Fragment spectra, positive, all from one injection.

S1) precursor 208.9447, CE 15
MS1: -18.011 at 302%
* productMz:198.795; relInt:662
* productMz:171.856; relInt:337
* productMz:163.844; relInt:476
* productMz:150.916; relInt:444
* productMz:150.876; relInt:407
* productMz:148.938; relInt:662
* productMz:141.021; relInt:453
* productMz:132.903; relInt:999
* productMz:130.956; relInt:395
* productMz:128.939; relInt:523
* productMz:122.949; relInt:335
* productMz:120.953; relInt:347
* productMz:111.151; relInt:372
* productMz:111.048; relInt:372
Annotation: Reads as inorganic or metal-containing ion. This scan alone may not settle the call. Estimated probability 0.78. Observed at 819 s.

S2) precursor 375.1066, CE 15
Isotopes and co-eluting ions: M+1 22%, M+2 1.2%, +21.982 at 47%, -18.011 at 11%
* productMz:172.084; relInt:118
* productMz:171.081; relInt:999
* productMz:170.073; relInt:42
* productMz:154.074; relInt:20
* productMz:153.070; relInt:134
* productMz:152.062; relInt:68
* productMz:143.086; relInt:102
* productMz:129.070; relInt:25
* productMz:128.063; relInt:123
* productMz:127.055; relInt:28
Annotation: Low-mass fragments fit 143.086 C11H11+. Formula candidates: C13H20N4O7P+ 0.14. Observed at 208 s.

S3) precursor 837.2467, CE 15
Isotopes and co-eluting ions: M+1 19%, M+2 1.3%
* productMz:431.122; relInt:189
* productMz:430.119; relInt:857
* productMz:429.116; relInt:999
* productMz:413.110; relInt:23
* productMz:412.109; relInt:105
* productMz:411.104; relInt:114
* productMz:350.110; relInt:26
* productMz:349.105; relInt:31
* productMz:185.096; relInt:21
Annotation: Tentative composition C40H44NaO18+. The selected precursor is its M+2 isotope peak. Estimated probability 0.52. Observed at 389 s.

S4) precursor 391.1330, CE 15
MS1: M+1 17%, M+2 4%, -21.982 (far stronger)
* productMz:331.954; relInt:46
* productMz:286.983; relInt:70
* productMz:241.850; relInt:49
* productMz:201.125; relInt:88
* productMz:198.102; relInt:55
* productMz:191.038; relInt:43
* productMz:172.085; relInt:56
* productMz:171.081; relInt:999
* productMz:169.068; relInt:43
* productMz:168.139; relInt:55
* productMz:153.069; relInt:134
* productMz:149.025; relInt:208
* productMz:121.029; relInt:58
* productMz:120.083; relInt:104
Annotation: No confident match or formula. Observed at 221 s.

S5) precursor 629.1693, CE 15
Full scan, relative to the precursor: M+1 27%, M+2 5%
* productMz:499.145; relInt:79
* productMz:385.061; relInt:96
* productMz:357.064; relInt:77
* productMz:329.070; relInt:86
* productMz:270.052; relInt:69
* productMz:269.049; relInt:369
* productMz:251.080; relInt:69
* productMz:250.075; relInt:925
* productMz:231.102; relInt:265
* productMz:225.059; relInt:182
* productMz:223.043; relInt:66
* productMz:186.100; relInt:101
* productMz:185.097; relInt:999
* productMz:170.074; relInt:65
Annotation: No confident match or formula. Observed at 392 s.

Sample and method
Instrument: Waters SYNAPT G2-S
